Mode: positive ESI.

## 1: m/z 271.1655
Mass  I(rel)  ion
55.0548  0.013  C4H7+
81.0338  0.006  C5H5O+
84.0809  0.008  C5H10N+
91.0543  0.006  C7H7+
94.0653  0.033  C6H8N+
98.0965  0.016  C6H12N+
101.0598  0.019  C5H9O2+
108.0809  0.009  C7H10N+
116.0708  0.005  C5H10NO2+
126.0915  0.026  C7H12NO+
136.0759  0.052  C8H10NO+
138.0917  0.006  C8H12NO+
144.1021  0.031  C7H14NO2+
152.0708  0.008  C8H10NO2+
154.0865  0.039  C8H12NO2+
171.1128  0.015  C8H15N2O2+
172.0758  0.016  C11H10NO+
230.0427  0.085
231.0466  0.010
253.1546  0.006  C13H21N2O3+
254.1754  0.008
271.1656  1.000  precursor
Assignment: Tentative composition C13H23N2O4+. This ion alone may not settle the call. It comes off at 114 s.

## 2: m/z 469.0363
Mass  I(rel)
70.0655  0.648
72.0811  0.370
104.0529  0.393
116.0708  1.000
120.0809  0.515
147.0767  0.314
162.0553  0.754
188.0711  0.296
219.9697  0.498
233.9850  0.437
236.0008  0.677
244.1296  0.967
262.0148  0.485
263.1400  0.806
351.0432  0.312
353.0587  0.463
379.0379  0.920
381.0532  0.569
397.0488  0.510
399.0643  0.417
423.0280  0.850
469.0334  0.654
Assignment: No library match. No confident formula. By mass alone: 147.0767 C5H11N2O3+, 120.0809 C8H10N+, 116.0708 C5H10NO2+, 72.0811 C4H10N+, 70.0655 C4H8N+. Commonly read as 120.0809 (phenylalanine immonium), 70.0655 (proline immonium), though other structures fit. It comes off at 111 s.

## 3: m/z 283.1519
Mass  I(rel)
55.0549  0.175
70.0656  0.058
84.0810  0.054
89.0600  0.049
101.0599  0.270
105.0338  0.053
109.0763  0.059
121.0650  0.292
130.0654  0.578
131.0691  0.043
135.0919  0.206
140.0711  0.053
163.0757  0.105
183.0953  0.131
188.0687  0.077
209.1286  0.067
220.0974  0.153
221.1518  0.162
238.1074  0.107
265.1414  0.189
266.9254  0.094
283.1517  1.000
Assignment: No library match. Candidate ion formulas, none certain: C11H19N6O3+ 0.17. Losses from the precursor: H2O to 265.1414. By mass alone: 135.0919 C8H11N2+, 130.0654 C9H8N+, 109.0763 C6H9N2+, 101.0599 C5H9O2+, 89.0600 C4H9O2+, 84.0810 C5H10N+, 70.0656 C4H8N+. Commonly read as 130.0654 (indole methylene), though other structures fit. It comes off at 121 s.

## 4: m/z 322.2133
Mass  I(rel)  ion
70.0655  0.422  C4H8N+
72.0811  0.229  C4H10N+
83.0494  0.294  C5H7O+
84.0810  0.454  C5H10N+
86.0966  0.213  C5H12N+
111.0441  0.179  C6H7O2+
116.0707  0.205  C5H10NO2+
130.0865  0.187  C6H12NO2+
131.0527  0.183
137.0599  0.176  C8H9O2+
144.0809  0.424  C10H10N+
144.1023  0.150  C7H14NO2+
146.0272  0.210
148.1123  0.254  C10H14N+
162.0551  0.355  C9H8NO2+
179.1180  0.321  C10H15N2O+
222.1129  0.213  C12H16NO3+
249.1600  0.167  C14H21N2O2+
250.1445  0.296  C14H20NO3+
251.1391  0.334  C13H19N2O3+
306.2065  0.448
322.2133  1.000  precursor
Assignment: Tentative composition C17H28N3O3+. A better scan would help confirm this. It comes off at 117 s.
Chance of each structure for C17H27N3O3 [M+H]+: CC(=O)NC(CCCCNCCCCc1cccnc1)C(=O)O (in silico): 0.10; none of these: 0.90

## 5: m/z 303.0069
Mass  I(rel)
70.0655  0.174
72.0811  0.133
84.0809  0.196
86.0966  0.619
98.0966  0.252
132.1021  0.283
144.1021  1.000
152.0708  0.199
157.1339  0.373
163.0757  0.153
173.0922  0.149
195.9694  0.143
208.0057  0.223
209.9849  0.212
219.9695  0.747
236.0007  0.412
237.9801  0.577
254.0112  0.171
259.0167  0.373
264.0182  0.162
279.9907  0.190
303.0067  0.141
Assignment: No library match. No confident formula. Losses from the precursor: CO2 to 259.0167. By mass alone: 98.0966 C6H12N+, 86.0966 C5H12N+, 84.0809 C5H10N+, 72.0811 C4H10N+, 70.0655 C4H8N+. Commonly read as 86.0966 (leucine or isoleucine immonium), 84.0809 (lysine or pipecolate immonium), 70.0655 (proline immonium), though other structures fit. It comes off at 116 s.

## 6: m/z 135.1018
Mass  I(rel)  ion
55.9349  0.046
59.0497  0.156  C3H7O+
67.0414  0.022
73.0288  0.041  C3H5O2+
73.0652  1.000  C4H9O+
74.0685  0.043
85.0517  0.073
89.0598  0.176  C4H9O2+
90.9478  0.031
91.0544  0.128
93.0699  0.025
107.0858  0.026
113.0465  0.116
Assignment: Likely formula C6H14O3 ([M+H]+, ion C6H15O3+). A better scan would help confirm this. It comes off at 118 s.

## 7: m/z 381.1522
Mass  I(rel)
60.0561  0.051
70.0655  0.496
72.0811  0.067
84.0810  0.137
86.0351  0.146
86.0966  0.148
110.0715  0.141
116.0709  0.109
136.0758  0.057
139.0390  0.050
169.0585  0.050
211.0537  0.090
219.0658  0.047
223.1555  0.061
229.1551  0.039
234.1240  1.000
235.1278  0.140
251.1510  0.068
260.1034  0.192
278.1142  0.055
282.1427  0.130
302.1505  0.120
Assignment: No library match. Candidate ion formulas, none certain: C15H21N6O6+ 0.28. By mass alone: 139.0390 C7H7O3+, 136.0758 C8H10NO+, 116.0709 C5H10NO2+, 110.0715 C5H8N3+, 86.0966 C5H12N+, 84.0810 C5H10N+, 72.0811 C4H10N+, 70.0655 C4H8N+. Commonly read as 70.0655 (proline immonium), though other structures fit. It comes off at 118 s.

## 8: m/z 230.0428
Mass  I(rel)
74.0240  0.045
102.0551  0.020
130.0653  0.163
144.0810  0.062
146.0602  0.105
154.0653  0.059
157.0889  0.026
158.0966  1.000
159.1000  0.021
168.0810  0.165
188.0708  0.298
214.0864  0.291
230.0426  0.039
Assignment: Tentative composition C10H9NNaO4+. This ion alone may not settle the call. Some main peaks are unassigned, so the spectrum may be mixed. It comes off at 119 s.

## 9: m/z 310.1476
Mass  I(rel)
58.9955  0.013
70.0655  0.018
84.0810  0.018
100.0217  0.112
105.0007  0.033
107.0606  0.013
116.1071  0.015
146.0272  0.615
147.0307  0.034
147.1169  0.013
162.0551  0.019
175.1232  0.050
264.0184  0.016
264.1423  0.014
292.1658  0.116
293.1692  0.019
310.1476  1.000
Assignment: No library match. Candidate ion formulas, none certain: C16H24NO3S+ 0.65. If right, neutral C16H23NO3S, [M+H]+. Under C16H24NO3S+: fragment formulas: 146.0272 C5H8NO2S+, 105.0007 C3H5O2S+, 100.0217 C4H6NS+. It comes off at 116 s.

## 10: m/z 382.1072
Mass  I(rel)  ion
60.0562  0.040
70.0656  1.000  C4H8N+
71.0689  0.041
84.0810  0.093  C5H10N+
86.0351  0.150
86.0966  0.070  C5H12N+
110.0714  0.048  C5H8N3+
116.0708  0.050  C5H10NO2+
126.0916  0.021
130.0866  0.039
136.0759  0.041  C8H10NO+
188.0709  0.086  C11H10NO2+
192.1023  0.023
205.0976  0.071  C11H13N2O2+
211.0540  0.052  C9H11N2O2S+
234.1241  0.747  C12H16N3O2+
235.1277  0.159
260.1034  0.122  C13H14N3O3+
261.1063  0.037
278.1146  0.032
302.1504  0.341  C16H20N3O3+
303.1533  0.064
Assignment: Likely formula C16H19N3O6S ([M+H]+, ion C16H20N3O6S+). It comes off at 117 s.
Chance of each structure for C16H19N3O6S [M+H]+: O=C(O)C(Cc1cn(S(=O)(=O)O)c2ccccc12)NC(=O)C1CCCN1 (in silico): 0.13; none of these: 0.87

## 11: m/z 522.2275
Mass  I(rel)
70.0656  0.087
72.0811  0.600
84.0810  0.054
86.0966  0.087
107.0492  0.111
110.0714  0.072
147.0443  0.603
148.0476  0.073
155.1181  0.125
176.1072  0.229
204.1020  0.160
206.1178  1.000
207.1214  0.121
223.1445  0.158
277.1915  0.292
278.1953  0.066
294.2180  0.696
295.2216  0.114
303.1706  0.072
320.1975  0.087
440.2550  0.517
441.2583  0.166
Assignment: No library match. Candidate ion formulas, none certain: C25H36N3O7S+ 0.42. By mass alone: 155.1181 C8H15N2O+, 110.0714 C5H8N3+, 107.0492 C7H7O+, 86.0966 C5H12N+, 84.0810 C5H10N+, 72.0811 C4H10N+, 70.0656 C4H8N+. It comes off at 122 s.

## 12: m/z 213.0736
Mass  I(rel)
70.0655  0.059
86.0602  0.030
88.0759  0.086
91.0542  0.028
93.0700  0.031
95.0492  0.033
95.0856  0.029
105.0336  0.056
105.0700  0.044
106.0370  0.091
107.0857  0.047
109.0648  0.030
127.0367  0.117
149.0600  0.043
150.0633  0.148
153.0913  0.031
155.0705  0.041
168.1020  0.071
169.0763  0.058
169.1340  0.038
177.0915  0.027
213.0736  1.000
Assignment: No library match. No confident formula. By mass alone: 70.0655 C4H8N+. Commonly read as 70.0655 (proline immonium), though other structures fit. It comes off at 117 s.

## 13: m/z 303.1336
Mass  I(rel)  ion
70.0655  0.125  C4H8N+
72.0811  0.400  C4H10N+
86.0967  0.190  C5H12N+
98.0966  0.274  C6H12N+
107.0856  0.068  C8H11+
111.1171  0.123  C8H15+
133.1013  0.140  C10H13+
143.1181  0.544
144.1021  1.000  C7H14NO2+
145.1055  0.092
151.1120  0.207  C10H15O+
163.0756  0.093  C10H11O2+
167.0703  0.067  C9H11O3+
169.1223  0.109
171.1129  0.154  C8H15N2O2+
195.0920  0.518  C13H11N2+
196.0950  0.073
207.0920  0.101  C14H11N2+
257.1862  0.074
285.1236  0.853  C16H17N2O3+
286.1269  0.189
303.1334  0.533  precursor
Assignment: Likely formula C16H18N2O4 ([M+H]+, ion C16H19N2O4+). A better scan would help confirm this. It comes off at 120 s.
Chance of each structure for C16H18N2O4 [M+H]+: Aspergillspin B, OCC(O)C(O)CC(O)c1nccc2c1[nH]c1ccccc12: 0.42; none of these: 0.58

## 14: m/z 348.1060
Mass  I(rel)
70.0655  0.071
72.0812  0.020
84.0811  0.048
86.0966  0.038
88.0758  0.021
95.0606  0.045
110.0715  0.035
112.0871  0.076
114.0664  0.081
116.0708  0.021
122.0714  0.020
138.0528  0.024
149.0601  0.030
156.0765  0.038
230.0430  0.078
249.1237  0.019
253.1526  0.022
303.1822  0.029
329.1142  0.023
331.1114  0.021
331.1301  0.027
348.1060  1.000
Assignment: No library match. No confident formula. By mass alone: 156.0765 C6H10N3O2+, 122.0714 C6H8N3+, 116.0708 C5H10NO2+, 114.0664 C4H8N3O+, 112.0871 C5H10N3+, 110.0715 C5H8N3+, 95.0606 C5H7N2+, 88.0758 C4H10NO+, 86.0966 C5H12N+, 84.0811 C5H10N+, 72.0812 C4H10N+, 70.0655 C4H8N+. Commonly read as 110.0715 (histidine immonium), 86.0966 (leucine or isoleucine immonium), 84.0811 (lysine or pipecolate immonium), though other structures fit. It comes off at 120 s.

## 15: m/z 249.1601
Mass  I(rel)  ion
55.0548  0.021  C4H7+
59.0497  0.013  C3H7O+
70.0655  0.044  C4H8N+
72.0811  0.018  C4H10N+
83.0493  0.013  C5H7O+
84.0809  0.017  C5H10N+
86.0966  0.046  C5H12N+
101.0598  0.029  C5H9O2+
121.0650  0.033  C8H9O+
148.1000  0.015  C9H12N2+•
148.1123  0.021  C10H14N+
149.0711  0.020  C8H9N2O+
149.1077  0.017  C9H13N2+
151.1231  0.039  C9H15N2+
160.0759  0.020  C10H10NO+
162.0552  0.015  C9H8NO2+
164.0707  0.020  C9H10NO2+
188.0710  0.017
192.1020  0.015  C11H14NO2+
224.9279  0.025
226.9230  0.034
249.1600  1.000  precursor
Assignment: Tentative composition C14H21N2O2+. The call may need more than this one scan. It comes off at 118 s.

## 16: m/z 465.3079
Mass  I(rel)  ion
70.0656  0.088  C4H8N+
72.0811  0.045  C4H10N+
84.0810  0.061  C5H10N+
86.0967  0.056  C5H12N+
99.0918  0.034
100.0758  1.000  C5H10NO+
101.0793  0.050
102.0552  0.020
110.0714  0.023
112.0758  0.040
112.1120  0.029
116.0707  0.033
129.1023  0.028
130.0865  0.389  C6H12NO2+
131.0900  0.026
171.1494  0.230  C9H19N2O+
172.1529  0.020
201.1599  0.116  C10H21N2O2+
220.1335  0.039
317.2553  0.026
349.2138  0.022
465.3078  0.421  precursor
Assignment: Tentative composition C24H41N4O5+. It comes off at 119 s.

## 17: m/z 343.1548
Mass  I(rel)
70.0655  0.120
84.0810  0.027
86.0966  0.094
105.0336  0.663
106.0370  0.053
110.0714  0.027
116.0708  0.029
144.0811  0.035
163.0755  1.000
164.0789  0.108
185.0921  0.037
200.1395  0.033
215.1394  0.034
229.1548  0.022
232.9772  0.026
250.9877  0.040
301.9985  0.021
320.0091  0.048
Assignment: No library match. No confident formula. By mass alone: 86.0966 C5H12N+, 70.0655 C4H8N+. It comes off at 110 s.

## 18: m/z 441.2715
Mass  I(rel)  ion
60.0813  0.099  C3H10N+
69.0703  0.017  C5H9+
70.0655  0.063  C4H8N+
72.0812  0.042  C4H10N+
84.0810  0.048  C5H10N+
86.0966  0.309  C5H12N+
87.0998  0.014
116.0707  0.037  C5H10NO2+
120.0809  0.071  C8H10N+
128.1072  0.373  C7H14NO+
129.1026  0.030  C6H13N2O+
129.1106  0.023
130.0864  0.027  C6H12NO2+
147.1130  0.023  C6H15N2O2+
156.1022  0.023  C8H14NO2+
164.0707  0.028  C9H10NO2+
208.0613  0.015
255.1345  0.018  C12H19N2O4+
269.1499  0.179  C13H21N2O4+
270.1538  0.016
286.1763  0.031  C13H24N3O4+
441.2713  1.000  precursor
Assignment: Tentative composition C21H37N4O6+. This ion alone may not settle the call. It comes off at 108 s.

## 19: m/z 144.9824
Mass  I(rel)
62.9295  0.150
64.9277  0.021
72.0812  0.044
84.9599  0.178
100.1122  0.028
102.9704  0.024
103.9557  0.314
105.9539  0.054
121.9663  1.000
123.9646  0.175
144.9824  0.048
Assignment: Reads as inorganic or metal-containing ion. It comes off at 122 s.

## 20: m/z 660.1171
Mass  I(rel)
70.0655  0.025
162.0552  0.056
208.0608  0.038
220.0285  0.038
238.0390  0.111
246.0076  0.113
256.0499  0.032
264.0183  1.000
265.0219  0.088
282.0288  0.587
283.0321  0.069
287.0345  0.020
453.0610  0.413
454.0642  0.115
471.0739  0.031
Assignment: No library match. Candidate ion formulas, none certain: C25H30N3O14S2+ 0.15. It comes off at 113 s.

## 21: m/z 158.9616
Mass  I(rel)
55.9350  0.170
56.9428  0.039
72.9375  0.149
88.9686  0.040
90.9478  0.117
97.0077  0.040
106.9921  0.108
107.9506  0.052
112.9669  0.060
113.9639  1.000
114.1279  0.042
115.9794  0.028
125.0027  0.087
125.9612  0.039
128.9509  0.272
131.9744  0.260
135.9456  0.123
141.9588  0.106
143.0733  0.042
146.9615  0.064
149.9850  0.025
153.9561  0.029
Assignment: Reads as inorganic or metal-containing ion. It comes off at 120 s.

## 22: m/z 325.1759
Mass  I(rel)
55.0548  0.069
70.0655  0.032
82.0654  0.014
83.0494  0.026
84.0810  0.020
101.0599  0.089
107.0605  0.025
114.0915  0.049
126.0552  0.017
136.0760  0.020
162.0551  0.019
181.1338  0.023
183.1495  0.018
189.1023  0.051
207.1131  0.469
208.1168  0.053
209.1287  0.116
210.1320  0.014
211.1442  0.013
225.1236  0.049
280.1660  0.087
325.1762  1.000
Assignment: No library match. Candidate ion formulas, none certain: C16H25N2O5+ 0.88. If right, neutral C16H24N2O5, [M+H]+. Under C16H25N2O5+: fragment formulas: 225.1236 C11H17N2O3+, 209.1287 C11H17N2O2+, 207.1131 C11H15N2O2+, 189.1023 C11H13N2O+, 181.1338 C10H17N2O+, 162.0551 C9H8NO2+, 136.0760 C8H10NO+, 114.0915 C6H12NO+, 107.0605 C6H7N2+, 101.0599 C5H9O2+, 84.0810 C5H10N+, 83.0494 C5H7O+, 70.0655 C4H8N+, 55.0548 C4H7+. It comes off at 115 s.

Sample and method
Species: Mus musculus
Acquired on: Q Exactive
Run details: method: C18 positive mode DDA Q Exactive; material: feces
Project: Maternal Infant Mouse Antibiotics
MassIVE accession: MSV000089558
